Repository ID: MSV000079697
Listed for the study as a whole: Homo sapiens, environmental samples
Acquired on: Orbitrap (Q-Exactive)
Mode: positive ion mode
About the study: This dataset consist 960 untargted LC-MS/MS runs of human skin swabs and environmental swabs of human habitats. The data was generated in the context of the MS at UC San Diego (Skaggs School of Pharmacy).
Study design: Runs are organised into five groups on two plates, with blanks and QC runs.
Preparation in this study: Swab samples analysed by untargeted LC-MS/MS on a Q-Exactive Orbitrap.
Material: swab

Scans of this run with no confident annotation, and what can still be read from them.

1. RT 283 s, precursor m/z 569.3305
1. 79.0548 | 3 C6H7+
2. 81.0704 | 3 C6H9+
3. 83.0505 | 2
4. 83.0861 | 3 C6H11+
5. 93.0704 | 2 C7H9+
6. 95.0495 | 2 C6H7O+
7. 95.0859 | 3 C7H11+
8. 97.0653 | 1 C6H9O+
9. 97.1016 | 8 C7H13+
10. 99.0446 | 2 C5H7O2+
11. 107.0859 | 5 C8H11+
12. 109.0662 | 2
13. 109.1016 | 2 C8H13+
14. 111.0808 | 2 C7H11O+
15. 119.0871 | 1
16. 121.1029 | 2
17. 123.0806 | 2
18. 125.0963 | 12
19. 135.0805 | 2 C9H11O+
20. 143.1065 | 3 C8H15O2+
21. 149.0965 | 2 C10H13O+
22. 153.0910 | 2 C9H13O2+
23. 165.0908 | 2 C10H13O2+
24. 181.1222 | 5 C11H17O2+
25. 183.0996 | 7 C8H16NaO3+
26. 189.1123 | 5 C9H17O4+
27. 211.0940 | 6 C9H16NaO4+
28. 227.1273 | 8 C12H19O4+
29. 249.1098 | 2 C12H18NaO4+
30. 359.2433 | 2 C19H35O6+
31. 381.2250 | 14 C19H34NaO6+
32. 382.2281 | 4
33. 387.2386 | 1 C20H35O7+
34. 409.2191 | 18 C20H34NaO7+
35. 410.2225 | 5
36. 569.3292 | 100 precursor
Ion formula probably C28H50NaO10+.

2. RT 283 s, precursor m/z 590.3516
1. 79.0548 | 16 C6H7+
2. 81.0704 | 23 C6H9+
3. 83.0861 | 23 C6H11+
4. 93.0704 | 13 C7H9+
5. 95.0860 | 28 C7H11+
6. 97.1016 | 50 C7H13+
7. 107.0858 | 24 C8H11+
8. 109.1014 | 13 C8H13+
9. 111.0820 | 13
10. 123.0806 | 54
11. 125.0962 | 82
12. 126.1011 | 10
13. 135.0804 | 10 C9H11O+
14. 137.0597 | 17 C8H9O2+
15. 141.0910 | 19 C8H13O2+
16. 143.1067 | 14 C8H15O2+
17. 151.0753 | 17 C9H11O2+
18. 153.0909 | 17 C9H13O2+
19. 171.1014 | 14 C9H15O3+
20. 175.0988 | 10 C11H13NO+•
21. 187.0967 | 19 C9H15O4+
22. 189.1120 | 92 C9H17O4+
23. 190.1156 | 15
24. 213.1122 | 20 C11H17O4+
25. 227.1276 | 100 C12H19O4+
26. 228.1347 | 21
27. 243.1224 | 16 C12H19O5+
28. 245.1378 | 32 C12H21O5+
29. 369.2268 | 37 C20H33O6+
30. 383.2057 | 11 C20H31O7+
31. 385.2209 | 24 C20H33O7+
32. 387.2386 | 15 C20H35O7+
33. 413.2164 | 37 C21H33O8+
34. 414.2196 | 11
35. 555.3146 | 45 C29H47O10+ (loss of H2O + NH3)
36. 556.3177 | 19
Ion formula probably C29H52NO11+.

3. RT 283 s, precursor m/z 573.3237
1. 79.0548 | 20 C6H7+
2. 81.0705 | 35 C6H9+
3. 83.0497 | 13 C5H7O+
4. 83.0861 | 22 C6H11+
5. 93.0703 | 22 C7H9+
6. 95.0496 | 15 C6H7O+
7. 95.0860 | 38 C7H11+
8. 97.1016 | 46 C7H13+
9. 99.0444 | 15 C5H7O2+
10. 105.0702 | 17 C8H9+
11. 107.0859 | 34 C8H11+
12. 109.0650 | 12 C7H9O+
13. 109.1015 | 18 C8H13+
14. 111.0807 | 16 C7H11O+
15. 123.0806 | 78
16. 125.0962 | 100
17. 133.1013 | 14 C10H13+
18. 135.0806 | 14 C9H11O+
19. 137.0960 | 13 C9H13O+
20. 141.0910 | 28 C8H13O2+
21. 143.1067 | 27 C8H15O2+
22. 151.0753 | 23 C9H11O2+
23. 153.0909 | 24 C9H13O2+
24. 171.1038 | 13 C12H13N+•
25. 187.0990 | 23 C10H11N4+
26. 189.1121 | 84 C9H17O4+
27. 227.1275 | 87 C12H19O4+
28. 243.1266 | 17 C15H17NO2+•
29. 245.1379 | 21 C12H21O5+
30. 369.2276 | 40 C20H33O6+
31. 385.2222 | 22
32. 387.2395 | 13 C20H35O7+
33. 413.2169 | 35
34. 555.3161 | 40 C25H43N6O8+ (loss of H2O)
35. 556.3200 | 18
36. 573.3233 | 27 precursor
Ion formula probably C25H45N6O9+. This spectrum alone may not be enough to confirm it.

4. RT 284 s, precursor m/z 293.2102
1. 79.0548 | 37 C6H7+
2. 81.0704 | 63 C6H9+
3. 83.0861 | 35 C6H11+
4. 91.0548 | 22 C7H7+
5. 93.0703 | 47 C7H9+
6. 95.0496 | 40 C6H7O+
7. 95.0860 | 59 C7H11+
8. 97.1015 | 33 C7H13+
9. 99.0808 | 62 C6H11O+
10. 105.0702 | 33 C8H9+
11. 107.0859 | 60 C8H11+
12. 109.0650 | 23 C7H9O+
13. 109.1015 | 45 C8H13+
14. 111.0807 | 26 C7H11O+
15. 119.0856 | 37 C9H11+
16. 121.1013 | 44 C9H13+
17. 123.0807 | 27
18. 125.0962 | 53
19. 133.1011 | 41 C10H13+
20. 135.1168 | 41 C10H15+
21. 137.0960 | 29 C9H13O+
22. 145.1030 | 28
23. 147.1167 | 33 C11H15+
24. 149.0962 | 26 C10H13O+
25. 151.1117 | 88 C10H15O+
26. 159.1166 | 24 C12H15+
27. 161.1347 | 23
28. 163.1116 | 39 C11H15O+
29. 179.1091 | 33
30. 195.1015 | 49 C11H15O3+ (loss of C7H14)
31. 217.0747 | 29
32. 245.0694 | 24
33. 275.2003 | 55 C18H27O2+ (loss of H2O)
34. 277.1848 | 24
35. 277.2205 | 72
36. 293.2101 | 100 precursor
C18H29O3+; most likely C18H28O3 as [M+H]+. No structure assigned. Likely class: Fatty Acyls.

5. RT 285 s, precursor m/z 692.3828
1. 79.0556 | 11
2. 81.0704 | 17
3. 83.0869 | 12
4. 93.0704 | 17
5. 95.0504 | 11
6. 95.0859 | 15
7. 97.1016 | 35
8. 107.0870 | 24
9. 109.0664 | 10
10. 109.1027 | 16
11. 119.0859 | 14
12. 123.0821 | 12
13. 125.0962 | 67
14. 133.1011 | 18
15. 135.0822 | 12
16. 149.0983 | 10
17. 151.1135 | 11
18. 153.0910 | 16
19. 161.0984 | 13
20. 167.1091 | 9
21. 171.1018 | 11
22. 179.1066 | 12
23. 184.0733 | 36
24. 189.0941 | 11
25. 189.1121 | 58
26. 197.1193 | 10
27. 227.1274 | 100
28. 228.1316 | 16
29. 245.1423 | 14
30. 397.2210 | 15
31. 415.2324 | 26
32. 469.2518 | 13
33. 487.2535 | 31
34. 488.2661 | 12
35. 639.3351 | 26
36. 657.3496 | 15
Mass differences fit H2O + NH3 to 657.3496. Low-mass fragments fit 133.1011 C10H13+, 119.0859 C9H11+, 97.1016 C7H13+, 95.0859 C7H11+, 93.0704 C7H9+, 81.0704 C6H9+. No confident formula. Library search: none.

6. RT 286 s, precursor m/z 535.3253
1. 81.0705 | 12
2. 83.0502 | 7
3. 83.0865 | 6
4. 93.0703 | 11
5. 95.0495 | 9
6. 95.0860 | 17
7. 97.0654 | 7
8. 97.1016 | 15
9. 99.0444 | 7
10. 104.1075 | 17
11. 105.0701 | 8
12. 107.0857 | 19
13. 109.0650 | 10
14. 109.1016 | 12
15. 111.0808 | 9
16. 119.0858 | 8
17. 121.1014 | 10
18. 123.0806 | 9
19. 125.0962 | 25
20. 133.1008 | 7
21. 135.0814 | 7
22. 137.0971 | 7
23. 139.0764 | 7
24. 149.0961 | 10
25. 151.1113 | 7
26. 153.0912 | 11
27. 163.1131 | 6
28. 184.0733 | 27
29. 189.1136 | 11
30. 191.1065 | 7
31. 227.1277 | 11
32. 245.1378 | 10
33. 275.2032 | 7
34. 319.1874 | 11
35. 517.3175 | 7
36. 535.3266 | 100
Mass differences fit H2O to 517.3175. Low-mass fragments fit 139.0764 C8H11O2+, 137.0971 C9H13O+, 135.0814 C9H11O+, 133.1008 C10H13+, 121.1014 C9H13+, 119.0858 C9H11+, 111.0808 C7H11O+, 109.1016 C8H13+, 107.0857 C8H11+, 105.0701 C8H9+, 104.1075 C5H14NO+, 99.0444 C5H7O2+, 97.1016 C7H13+, 97.0654 C6H9O+, 95.0860 C7H11+, 95.0495 C6H7O+, 93.0703 C7H9+, 83.0865 C6H11+, 83.0502 C5H7O+, 81.0705 C6H9+. No confident formula. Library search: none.

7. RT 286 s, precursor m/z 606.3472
1. 83.0860 | 24 C6H11+
2. 93.0703 | 4 C7H9+
3. 97.1015 | 26 C7H13+
4. 107.0858 | 8 C8H11+
5. 111.0806 | 13 C7H11O+
6. 125.0962 | 46
7. 135.0803 | 5 C9H11O+
8. 139.0752 | 10 C8H11O2+
9. 143.1066 | 4
10. 153.0908 | 14 C9H13O2+
11. 157.0858 | 11 C8H13O3+
12. 171.1014 | 12 C9H15O3+
13. 175.0964 | 23 C8H15O4+
14. 189.1119 | 54 C9H17O4+
15. 190.1155 | 5
16. 213.1119 | 47 C11H17O4+
17. 214.1151 | 6
18. 227.1275 | 100 C12H19O4+
19. 228.1309 | 14
20. 231.1222 | 6 C11H19O5+
21. 245.1378 | 14 C12H21O5+
22. 365.1953 | 7
23. 383.2058 | 40 C20H31O7+
24. 384.2091 | 9
25. 397.2216 | 22 C21H33O7+
26. 398.2249 | 5
27. 401.2164 | 54 C20H33O8+
28. 402.2198 | 14
29. 415.2321 | 26 C21H35O8+
30. 416.2354 | 8
31. 535.2883 | 10 C29H43O9+ (loss of H9NO3)
32. 536.2925 | 5
33. 553.2996 | 25 C29H45O10+ (loss of 2 H2O + NH3)
34. 554.3035 | 8
35. 571.3100 | 23 C29H47O11+ (loss of H2O + NH3)
36. 572.3134 | 9
Ion formula probably C29H52NO12+.

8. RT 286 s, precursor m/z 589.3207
1. 79.0548 | 5 C6H7+
2. 81.0704 | 5 C6H9+
3. 83.0860 | 29 C6H11+
4. 93.0703 | 5 C7H9+
5. 97.1015 | 37 C7H13+
6. 107.0858 | 13 C8H11+
7. 111.0807 | 18 C7H11O+
8. 125.0962 | 58
9. 126.0994 | 5
10. 135.0804 | 7 C9H11O+
11. 139.0752 | 13 C8H11O2+
12. 143.1065 | 5 C8H15O2+
13. 153.0909 | 20 C9H13O2+
14. 157.0858 | 12 C8H13O3+
15. 171.1014 | 12 C9H15O3+
16. 175.0964 | 26 C8H15O4+
17. 189.1119 | 61 C9H17O4+
18. 190.1154 | 7
19. 213.1119 | 41 C11H17O4+
20. 227.1275 | 100 C12H19O4+
21. 228.1310 | 14
22. 245.1378 | 20 C12H21O5+
23. 365.1952 | 9 C20H29O6+
24. 383.2058 | 31 C20H31O7+
25. 384.2092 | 9
26. 397.2216 | 18 C21H33O7+
27. 398.2250 | 5
28. 401.2164 | 38 C20H33O8+
29. 402.2195 | 10
30. 415.2321 | 20 C21H35O8+
31. 416.2352 | 5
32. 535.2896 | 10 C29H43O9+ (loss of 3 H2O)
33. 553.3002 | 16 C29H45O10+ (loss of 2 H2O)
34. 554.3029 | 7
35. 571.3101 | 14 C29H47O11+ (loss of H2O)
36. 572.3137 | 6
Ion formula probably C29H49O12+.

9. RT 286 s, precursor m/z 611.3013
1. 81.0703 | 1 C6H9+
2. 83.0497 | 1 C5H7O+
3. 83.0861 | 2 C6H11+
4. 85.0652 | 1
5. 93.0704 | 1 C7H9+
6. 95.0859 | 1 C7H11+
7. 97.1015 | 3 C7H13+
8. 99.0444 | 1 C5H7O2+
9. 107.0858 | 2 C8H11+
10. 109.0650 | 1
11. 109.1017 | 1 C8H13+
12. 111.0806 | 2 C7H11O+
13. 121.1016 | 1
14. 123.0805 | 1
15. 125.0961 | 6
16. 133.1011 | 1 C10H13+
17. 135.0805 | 1 C9H11O+
18. 143.1063 | 1
19. 149.0959 | 1 C10H13O+
20. 157.0851 | 1
21. 175.0959 | 2 C8H15O4+
22. 189.1119 | 4 C9H17O4+
23. 197.0782 | 8 C8H14NaO4+
24. 198.0816 | 1
25. 211.0938 | 16 C9H16NaO4+
26. 212.0973 | 2
27. 213.1118 | 4 C11H17O4+
28. 227.1274 | 8 C12H19O4+
29. 228.1313 | 1
30. 249.1092 | 1 C12H18NaO4+
31. 401.2163 | 1
32. 423.1975 | 20 C20H32NaO8+
33. 424.2007 | 5
34. 437.2138 | 11 C21H34NaO8+
35. 438.2173 | 3
36. 611.3022 | 100 precursor
Ion formula probably C29H48NaO12+.

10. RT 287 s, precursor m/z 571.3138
1. 79.0548 | 17 C6H7+
2. 81.0704 | 26 C6H9+
3. 83.0497 | 12 C5H7O+
4. 83.0861 | 43 C6H11+
5. 93.0704 | 24 C7H9+
6. 95.0496 | 15 C6H7O+
7. 95.0860 | 26 C7H11+
8. 97.0653 | 14 C6H9O+
9. 97.1016 | 59 C7H13+
10. 99.0444 | 19 C5H7O2+
11. 107.0858 | 42 C8H11+
12. 109.0650 | 16 C7H9O+
13. 109.1014 | 26 C8H13+
14. 111.0808 | 28 C7H11O+
15. 119.0859 | 13 C9H11+
16. 121.1014 | 12 C9H13+
17. 123.0806 | 25
18. 125.0962 | 100
19. 133.1028 | 14
20. 135.0803 | 18 C9H11O+
21. 137.0961 | 13 C9H13O+
22. 139.0753 | 24 C8H11O2+
23. 143.1067 | 25 C8H15O2+
24. 149.0981 | 13
25. 151.1121 | 14 C10H15O+
26. 153.0909 | 44 C9H13O2+
27. 157.0880 | 16
28. 171.1016 | 16 C9H15O3+
29. 175.0968 | 31 C8H15O4+
30. 189.1120 | 83 C9H17O4+
31. 213.1118 | 28 C11H17O4+
32. 227.1276 | 93 C12H19O4+
33. 245.1420 | 35
34. 383.2056 | 31 C20H31O7+
35. 397.2222 | 20 C21H33O7+
36. 553.2990 | 19 C29H45O10+ (loss of H2O)
Ion formula probably C29H47O11+. A better scan would help confirm this.

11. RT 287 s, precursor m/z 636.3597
1. 79.0548 | 18 C6H7+
2. 81.0705 | 20 C6H9+
3. 83.0860 | 24 C6H11+
4. 93.0703 | 22 C7H9+
5. 95.0505 | 13
6. 95.0859 | 26 C7H11+
7. 97.1016 | 59 C7H13+
8. 99.0455 | 12
9. 105.0714 | 13
10. 107.0858 | 35 C8H11+
11. 109.0663 | 13
12. 109.1016 | 20 C8H13+
13. 111.0820 | 13
14. 119.0871 | 14
15. 121.1014 | 20 C9H13+
16. 123.0806 | 33
17. 125.0962 | 100
18. 135.0822 | 14
19. 143.1085 | 12
20. 145.1030 | 14
21. 149.0979 | 14
22. 151.0753 | 27 C9H11O2+
23. 153.0928 | 13
24. 165.0927 | 12
25. 167.1089 | 11
26. 171.1038 | 15 C12H13N+•
27. 184.0731 | 17 C9H12O4+•
28. 189.1119 | 72 C9H17O4+
29. 191.1084 | 13
30. 227.1275 | 97 C12H19O4+
31. 228.1309 | 16
32. 245.1423 | 20 C15H19NO2+•
33. 357.1969 | 12
34. 397.2231 | 21 C21H33O7+
35. 415.2322 | 43 C21H35O8+
36. 416.2369 | 16
Ion formula probably C30H54NO13+.

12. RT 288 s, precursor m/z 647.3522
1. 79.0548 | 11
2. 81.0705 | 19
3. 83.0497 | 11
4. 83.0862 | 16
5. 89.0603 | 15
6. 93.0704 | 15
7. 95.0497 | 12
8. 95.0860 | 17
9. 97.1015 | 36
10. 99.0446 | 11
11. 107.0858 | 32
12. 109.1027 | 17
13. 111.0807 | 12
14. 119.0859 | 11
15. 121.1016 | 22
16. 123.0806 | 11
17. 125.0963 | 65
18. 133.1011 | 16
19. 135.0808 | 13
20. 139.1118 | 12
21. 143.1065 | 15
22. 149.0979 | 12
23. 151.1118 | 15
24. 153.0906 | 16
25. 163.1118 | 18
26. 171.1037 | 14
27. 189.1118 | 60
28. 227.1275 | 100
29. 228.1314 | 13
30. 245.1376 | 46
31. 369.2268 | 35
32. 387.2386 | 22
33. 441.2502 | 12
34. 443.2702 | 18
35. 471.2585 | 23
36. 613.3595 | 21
Low-mass fragments fit 135.0808 C9H11O+, 133.1011 C10H13+, 121.1016 C9H13+, 119.0859 C9H11+, 107.0858 C8H11+, 99.0446 C5H7O2+, 97.1015 C7H13+, 95.0860 C7H11+, 95.0497 C6H7O+, 93.0704 C7H9+, 89.0603 C4H9O2+, 83.0862 C6H11+, 83.0497 C5H7O+, 81.0705 C6H9+, 79.0548 C6H7+. Tentative formulas, best first: C32H56O11P+ (92% of fragment height). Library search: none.

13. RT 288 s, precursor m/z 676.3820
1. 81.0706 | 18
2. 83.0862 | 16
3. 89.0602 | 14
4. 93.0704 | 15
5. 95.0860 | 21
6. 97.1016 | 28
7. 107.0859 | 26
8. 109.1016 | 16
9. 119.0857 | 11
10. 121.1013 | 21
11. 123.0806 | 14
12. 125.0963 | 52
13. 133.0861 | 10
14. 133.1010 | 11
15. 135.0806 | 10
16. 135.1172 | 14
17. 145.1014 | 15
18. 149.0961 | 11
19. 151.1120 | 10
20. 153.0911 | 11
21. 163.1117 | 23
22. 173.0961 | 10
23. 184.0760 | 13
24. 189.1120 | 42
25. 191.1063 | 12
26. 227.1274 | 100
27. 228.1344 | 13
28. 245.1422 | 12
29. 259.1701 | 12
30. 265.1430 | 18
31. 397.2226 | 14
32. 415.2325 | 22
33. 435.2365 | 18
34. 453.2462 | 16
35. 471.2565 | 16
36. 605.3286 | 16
Low-mass fragments fit 145.1014 C11H13+, 135.1172 C10H15+, 133.1010 C10H13+, 121.1013 C9H13+, 119.0857 C9H11+, 109.1016 C8H13+, 107.0859 C8H11+, 97.1016 C7H13+, 95.0860 C7H11+, 93.0704 C7H9+, 89.0602 C4H9O2+, 83.0862 C6H11+, 81.0706 C6H9+. No confident formula. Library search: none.

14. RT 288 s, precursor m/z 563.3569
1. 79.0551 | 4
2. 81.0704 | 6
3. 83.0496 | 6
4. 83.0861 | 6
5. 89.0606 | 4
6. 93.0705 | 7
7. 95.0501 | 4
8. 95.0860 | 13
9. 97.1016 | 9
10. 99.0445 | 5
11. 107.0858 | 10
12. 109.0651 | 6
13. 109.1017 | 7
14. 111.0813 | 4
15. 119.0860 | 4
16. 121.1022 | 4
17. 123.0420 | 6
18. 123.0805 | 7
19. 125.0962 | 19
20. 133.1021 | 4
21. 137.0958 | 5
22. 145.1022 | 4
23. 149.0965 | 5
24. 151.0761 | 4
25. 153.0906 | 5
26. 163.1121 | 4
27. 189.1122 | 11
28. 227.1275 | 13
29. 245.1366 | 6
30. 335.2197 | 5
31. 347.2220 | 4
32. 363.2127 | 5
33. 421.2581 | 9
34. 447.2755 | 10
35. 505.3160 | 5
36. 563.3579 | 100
Tentative formulas, best first: C32H51O8+ (91% of fragment height). Assuming C32H51O8+: main product ions: 505.3160 C29H45O7+, 447.2755 C26H39O6+, 421.2581 C24H37O6+, 347.2220 C21H31O4+, 227.1275 C12H19O4+, 189.1122 C9H17O4+, 163.1121 C11H15O+, 153.0906 C9H13O2+, 151.0761 C9H11O2+, 149.0965 C10H13O+, 145.1022 C11H13+, 137.0958 C9H13O+, 133.1021 C10H13+, 121.1022 C9H13+, 119.0860 C9H11+, 111.0813 C7H11O+, 109.1017 C8H13+, 109.0651 C7H9O+, 107.0858 C8H11+, 99.0445 C5H7O2+, 97.1016 C7H13+, 95.0860 C7H11+, 95.0501 C6H7O+, 93.0705 C7H9+, 83.0861 C6H11+, 83.0496 C5H7O+, 81.0704 C6H9+, 79.0551 C6H7+. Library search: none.

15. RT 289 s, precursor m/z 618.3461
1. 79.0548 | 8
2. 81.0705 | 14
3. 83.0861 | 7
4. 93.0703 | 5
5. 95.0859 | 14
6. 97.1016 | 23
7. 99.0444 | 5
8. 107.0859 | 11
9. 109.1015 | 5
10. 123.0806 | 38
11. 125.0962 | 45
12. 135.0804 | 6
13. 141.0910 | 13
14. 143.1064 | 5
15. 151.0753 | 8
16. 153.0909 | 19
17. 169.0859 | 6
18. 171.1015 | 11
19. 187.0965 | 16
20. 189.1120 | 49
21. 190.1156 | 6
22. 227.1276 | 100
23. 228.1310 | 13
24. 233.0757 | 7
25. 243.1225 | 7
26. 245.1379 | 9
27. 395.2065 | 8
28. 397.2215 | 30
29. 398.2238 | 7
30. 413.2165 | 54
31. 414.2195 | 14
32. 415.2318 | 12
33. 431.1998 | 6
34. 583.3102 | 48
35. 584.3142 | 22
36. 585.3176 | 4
Mass differences fit H2O + NH3 to 583.3102. Low-mass fragments fit 109.1015 C8H13+, 107.0859 C8H11+, 97.1016 C7H13+, 95.0859 C7H11+, 93.0703 C7H9+, 83.0861 C6H11+, 81.0705 C6H9+, 79.0548 C6H7+. No confident formula. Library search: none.

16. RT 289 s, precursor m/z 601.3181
1. 79.0548 | 11 C6H7+
2. 81.0705 | 20 C6H9+
3. 83.0861 | 11 C6H11+
4. 93.0704 | 8 C7H9+
5. 95.0860 | 24 C7H11+
6. 97.1016 | 35 C7H13+
7. 105.0702 | 8 C8H9+
8. 107.0859 | 15 C8H11+
9. 109.1027 | 8
10. 123.0806 | 54
11. 125.0963 | 61
12. 135.0804 | 8 C9H11O+
13. 141.0910 | 14 C8H13O2+
14. 143.1067 | 8 C8H15O2+
15. 151.0753 | 11 C9H11O2+
16. 153.0910 | 28 C9H13O2+
17. 169.0860 | 8 C9H13O3+
18. 171.1017 | 10 C9H15O3+
19. 187.0965 | 17 C9H15O4+
20. 189.1121 | 56 C9H17O4+
21. 190.1182 | 8
22. 213.1120 | 8 C11H17O4+
23. 227.1277 | 100 C12H19O4+
24. 228.1310 | 15
25. 230.2481 | 9
26. 243.1261 | 8
27. 245.1420 | 11
28. 395.2054 | 13 C21H31O7+
29. 397.2216 | 32 C21H33O7+
30. 398.2252 | 8
31. 413.2166 | 47 C21H33O8+
32. 414.2198 | 12
33. 415.2318 | 8 C21H35O8+
34. 565.2993 | 6 C30H45O10+ (loss of 2 H2O)
35. 583.3101 | 39 C30H47O11+ (loss of H2O)
36. 584.3133 | 15
C30H49O12+; most likely C30H48O12 as [M+H]+. No structure assigned. A better scan would help confirm this.
